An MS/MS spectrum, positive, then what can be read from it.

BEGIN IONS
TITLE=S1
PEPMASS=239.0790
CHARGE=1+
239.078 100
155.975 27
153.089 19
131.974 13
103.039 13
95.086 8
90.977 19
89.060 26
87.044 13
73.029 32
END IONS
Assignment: By mass alone: 103.039 C4H7O3+, 89.060 C4H9O2+, 87.044 C4H7O2+, 73.029 C3H5O2+. Possible markers: 89.060 (polyethylene glycol unit). It comes off at 135 s.

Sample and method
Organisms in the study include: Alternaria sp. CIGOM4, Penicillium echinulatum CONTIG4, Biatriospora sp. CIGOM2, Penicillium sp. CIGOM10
MS platform: Q Exactive Plus
Sample: material: rice culture organic extract
Data set: CIGOM SELECTED 15 g 20210726 MASSIVE
MassIVE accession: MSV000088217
